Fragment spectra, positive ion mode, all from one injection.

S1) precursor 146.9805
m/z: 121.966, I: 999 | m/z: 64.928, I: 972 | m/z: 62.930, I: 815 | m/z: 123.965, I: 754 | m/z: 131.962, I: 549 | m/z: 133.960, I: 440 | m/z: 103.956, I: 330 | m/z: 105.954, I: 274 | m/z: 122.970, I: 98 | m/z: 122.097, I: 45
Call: Reads as inorganic or metal-containing ion. Estimated probability 0.80. tR 727 s.

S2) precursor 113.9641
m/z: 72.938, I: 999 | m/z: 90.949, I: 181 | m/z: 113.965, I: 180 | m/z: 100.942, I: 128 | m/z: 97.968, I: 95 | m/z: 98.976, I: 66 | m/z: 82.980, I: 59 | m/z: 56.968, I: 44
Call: Probably not a sample metabolite as such: iron adduct ion, FeC2H4NO+. Estimated probability 0.97. tR 745 s.

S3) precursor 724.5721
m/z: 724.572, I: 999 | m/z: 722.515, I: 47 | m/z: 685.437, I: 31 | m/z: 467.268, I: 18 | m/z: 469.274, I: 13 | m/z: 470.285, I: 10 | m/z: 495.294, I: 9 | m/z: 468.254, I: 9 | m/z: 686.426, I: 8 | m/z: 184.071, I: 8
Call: Composition C40H79NNaO8+; not identified further. This ion alone may not settle the call. tR 602 s.

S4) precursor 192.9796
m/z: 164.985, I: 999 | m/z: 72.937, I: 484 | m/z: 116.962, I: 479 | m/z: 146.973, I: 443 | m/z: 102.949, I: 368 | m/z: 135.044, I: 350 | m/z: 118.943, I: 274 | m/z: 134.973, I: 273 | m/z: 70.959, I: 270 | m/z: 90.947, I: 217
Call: Reads as inorganic or metal-containing ion. Estimated probability 0.80. tR 745 s.

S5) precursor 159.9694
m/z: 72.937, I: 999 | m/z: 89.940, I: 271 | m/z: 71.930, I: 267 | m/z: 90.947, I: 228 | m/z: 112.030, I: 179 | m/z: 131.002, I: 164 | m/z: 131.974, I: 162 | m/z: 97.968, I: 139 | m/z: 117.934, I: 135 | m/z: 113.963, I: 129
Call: Reads as inorganic or metal-containing ion. Estimated probability 0.80. tR 748 s.

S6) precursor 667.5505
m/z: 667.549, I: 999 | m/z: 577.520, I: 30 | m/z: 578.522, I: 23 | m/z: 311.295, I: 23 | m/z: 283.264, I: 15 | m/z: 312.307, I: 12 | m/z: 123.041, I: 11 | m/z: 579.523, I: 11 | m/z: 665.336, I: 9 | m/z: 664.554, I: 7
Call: Best ion formula, uncertain: C40H75O7+. tR 681 s.

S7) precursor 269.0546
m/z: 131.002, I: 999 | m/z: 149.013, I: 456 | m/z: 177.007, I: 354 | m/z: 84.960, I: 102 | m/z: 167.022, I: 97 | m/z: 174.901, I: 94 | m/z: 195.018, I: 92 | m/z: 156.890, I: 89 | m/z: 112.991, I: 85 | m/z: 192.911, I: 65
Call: Reads as metal adduct ion. Estimated probability 0.70. tR 744 s.

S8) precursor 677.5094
m/z: 677.511, I: 999, ann: C37H70N2NaO7+ precursor | m/z: 590.476, I: 125, ann: C34H65NNaO5+ | m/z: 119.087, I: 122, ann: C9H11+ | m/z: 435.284, I: 119, ann: C22H40N2NaO5+ | m/z: 659.497, I: 73, ann: C37H68N2NaO6+ | m/z: 675.521, I: 72 | m/z: 436.286, I: 67 | m/z: 507.400, I: 66, ann: C26H55N2O7+ | m/z: 591.475, I: 49 | m/z: 558.485, I: 34, ann: C34H65NNaO3+
Call: Likely formula C37H70N2O7 ([M+Na]+, ion C37H70N2NaO7+). Likely class: Carboxylic acids and derivatives. This scan alone may not settle the call. Estimated probability 0.93. tR 612 s.
Possible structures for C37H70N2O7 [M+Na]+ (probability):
  0.43 CC(C)CCCCCCCCCCCC(=O)OC(CCCCCCCCCCCC(C)C)CC(=O)NCC(=O)NC(CO)C(=O)O
  0.06 NAGlySer 15:0/17:0, CCCCCCCCCCCCCCC(=O)OC(CCCCCCCC)CCCCCCCC(=O)NCC(=O)NC(CO)C(=O)O
  0.04 CCCC(C)CCCCCCCCCC(CC(=O)NCC(=O)NC(CO)C(=O)O)OC(=O)CCCCCCCCCCCC(C)C
  0.47 something else

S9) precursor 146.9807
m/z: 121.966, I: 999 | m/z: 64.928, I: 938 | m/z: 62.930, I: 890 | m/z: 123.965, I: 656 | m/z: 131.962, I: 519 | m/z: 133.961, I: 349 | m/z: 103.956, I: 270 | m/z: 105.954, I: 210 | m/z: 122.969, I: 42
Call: Reads as inorganic or metal-containing ion. Estimated probability 0.80. tR 695 s.

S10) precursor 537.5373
m/z: 282.280, I: 999, ann: C18H36NO+ | m/z: 299.307, I: 238, ann: C18H39N2O+ | m/z: 283.284, I: 199 | m/z: 281.296, I: 197, ann: C18H37N2+ | m/z: 300.311, I: 54 | m/z: 537.537, I: 41, ann: C34H69N2O2+ precursor | m/z: 284.286, I: 23
Call: Tentatively N-[2-(hexadecanoylamino)ethyl]hexadecanamide, CCCCCCCCCCCCCCCC(=O)NCCNC(=O)CCCCCCCCCCCCCCC or a related isomer (C34H68N2O2, [M+H]+). Estimated probability 0.68. tR 689 s.
Possible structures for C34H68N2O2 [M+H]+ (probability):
  0.68 N-[2-(hexadecanoylamino)ethyl]hexadecanamide, CCCCCCCCCCCCCCCC(=O)NCCNC(=O)CCCCCCCCCCCCCCC
  0.32 something else

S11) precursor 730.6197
m/z: 550.559, I: 999, ann: C36H72NO2+ | m/z: 284.297, I: 595 | m/z: 551.565, I: 436 | m/z: 568.568, I: 376, ann: C36H74NO3+ | m/z: 266.286, I: 211, ann: C18H36N+ | m/z: 569.573, I: 165 | m/z: 302.309, I: 163 | m/z: 727.573, I: 135 | m/z: 686.445, I: 110 | m/z: 727.532, I: 90
Call: A weak lead: HexCer 36:0;O2, C42H83NO8, [M+H]+. This scan alone may not settle the call. Estimated probability 0.61. tR 639 s.

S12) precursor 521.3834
m/z: 521.383, I: 999, ann: C29H54NaO6+ precursor | m/z: 355.287, I: 554, ann: C21H39O4+ | m/z: 377.266, I: 246, ann: C21H38NaO4+ | m/z: 127.113, I: 244, ann: C8H15O+ | m/z: 155.143, I: 206, ann: C10H19O+ | m/z: 327.255, I: 178, ann: C19H35O4+ | m/z: 519.527, I: 127 | m/z: 383.321, I: 98 | m/z: 349.241, I: 93 | m/z: 250.253, I: 90
Call: Likely formula C29H54O6 ([M+Na]+, ion C29H54NaO6+). Likely class: Glycerolipids. This scan alone may not settle the call. Estimated probability 0.89. tR 607 s.

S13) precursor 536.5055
m/z: 262.254, I: 999, ann: C18H32N+ | m/z: 263.257, I: 177 | m/z: 280.265, I: 113, ann: C18H34NO+ | m/z: 250.254, I: 96, ann: C17H32N+ | m/z: 264.269, I: 73, ann: C18H34N+ | m/z: 282.280, I: 63, ann: C18H36NO+ | m/z: 281.266, I: 29 | m/z: 518.496, I: 25 | m/z: 251.258, I: 24
Call: A weak lead: Cer 34:2;O2, C34H65NO3, [M+H]+. Estimated probability 0.54. tR 615 s.

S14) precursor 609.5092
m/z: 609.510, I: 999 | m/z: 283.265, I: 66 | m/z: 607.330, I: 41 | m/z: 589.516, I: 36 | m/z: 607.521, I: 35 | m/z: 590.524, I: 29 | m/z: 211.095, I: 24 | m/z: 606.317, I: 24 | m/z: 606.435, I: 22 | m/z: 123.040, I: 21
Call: Best ion formula, uncertain: C37H69O6+. tR 671 s.

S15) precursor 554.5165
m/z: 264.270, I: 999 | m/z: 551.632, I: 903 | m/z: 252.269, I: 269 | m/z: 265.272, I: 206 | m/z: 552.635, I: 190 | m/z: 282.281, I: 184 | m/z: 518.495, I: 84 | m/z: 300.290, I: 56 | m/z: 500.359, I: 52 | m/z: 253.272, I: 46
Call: A weak lead: Cer 34:1;O3, C34H67NO4, [M+H]+. tR 624 s.

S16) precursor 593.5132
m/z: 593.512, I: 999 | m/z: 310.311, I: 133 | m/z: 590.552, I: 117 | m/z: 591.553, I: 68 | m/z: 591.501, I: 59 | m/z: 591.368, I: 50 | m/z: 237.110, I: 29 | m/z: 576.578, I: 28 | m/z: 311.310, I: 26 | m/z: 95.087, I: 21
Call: Reads as inorganic or metal-containing ion. This scan alone may not settle the call. Estimated probability 0.64. tR 711 s.

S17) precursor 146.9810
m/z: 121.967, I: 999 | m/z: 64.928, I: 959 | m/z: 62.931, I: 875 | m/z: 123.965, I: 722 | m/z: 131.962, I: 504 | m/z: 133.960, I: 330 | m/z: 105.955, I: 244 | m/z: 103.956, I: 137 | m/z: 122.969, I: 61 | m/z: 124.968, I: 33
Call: Reads as inorganic or metal-containing ion. Estimated probability 0.80. tR 664 s.

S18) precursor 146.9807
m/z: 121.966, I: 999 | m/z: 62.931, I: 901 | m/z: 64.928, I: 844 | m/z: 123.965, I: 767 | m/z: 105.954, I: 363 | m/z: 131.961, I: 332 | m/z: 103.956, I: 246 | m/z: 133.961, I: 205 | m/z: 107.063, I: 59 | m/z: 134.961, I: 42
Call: Reads as inorganic or metal-containing ion. Estimated probability 0.80. tR 632 s.

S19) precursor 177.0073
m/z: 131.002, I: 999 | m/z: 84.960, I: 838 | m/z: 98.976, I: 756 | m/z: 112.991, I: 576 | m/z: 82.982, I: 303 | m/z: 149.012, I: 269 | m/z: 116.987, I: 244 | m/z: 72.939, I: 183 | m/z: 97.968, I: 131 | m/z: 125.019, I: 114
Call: Probably not a sample metabolite as such: calcium adduct ion, CaC4H9O5+. Estimated probability 0.95. tR 745 s.

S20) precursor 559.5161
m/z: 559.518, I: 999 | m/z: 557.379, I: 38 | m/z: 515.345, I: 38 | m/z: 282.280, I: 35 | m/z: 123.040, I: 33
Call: Best ion formula, uncertain: C34H68N2NaO2+. This ion alone may not settle the call. tR 718 s.

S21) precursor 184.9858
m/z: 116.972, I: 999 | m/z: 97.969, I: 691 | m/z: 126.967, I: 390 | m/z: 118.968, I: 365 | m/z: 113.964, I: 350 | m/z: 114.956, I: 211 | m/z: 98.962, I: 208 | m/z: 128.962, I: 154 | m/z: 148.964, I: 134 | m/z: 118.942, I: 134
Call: Reads as inorganic or metal-containing ion. Estimated probability 0.80. tR 735 s.

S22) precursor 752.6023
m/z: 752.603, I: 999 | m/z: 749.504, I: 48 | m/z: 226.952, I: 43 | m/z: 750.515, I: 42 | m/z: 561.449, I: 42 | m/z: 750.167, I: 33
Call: Composition C42H83NNaO8+; not identified further. This ion alone may not settle the call. tR 639 s.

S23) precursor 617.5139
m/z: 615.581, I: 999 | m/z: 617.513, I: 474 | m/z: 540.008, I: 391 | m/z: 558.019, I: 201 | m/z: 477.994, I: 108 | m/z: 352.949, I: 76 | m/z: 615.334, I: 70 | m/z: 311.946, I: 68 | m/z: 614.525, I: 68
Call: Reads as inorganic or metal-containing ion. This scan alone may not settle the call. Estimated probability 0.78. tR 712 s.

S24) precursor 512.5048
m/z: 494.494, I: 999, ann: C32H64NO2+ | m/z: 284.294, I: 770, ann: C18H38NO+ | m/z: 228.233, I: 638, ann: C14H30NO+ | m/z: 266.285, I: 498, ann: C18H36N+ | m/z: 495.494, I: 241 | m/z: 256.265, I: 185, ann: C16H34NO+ | m/z: 302.308, I: 170 | m/z: 285.296, I: 143 | m/z: 476.486, I: 135 | m/z: 267.287, I: 126
Call: A weak lead: Cer 32:0;O2, C32H65NO3, [M+H]+. Estimated probability 0.63. tR 624 s.

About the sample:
Sample origin: Homo sapiens
Acquired on: maXis
Material: saliva
Extract: methanol
Time: time point 5
Title: SEED - Saliva Metabolomics
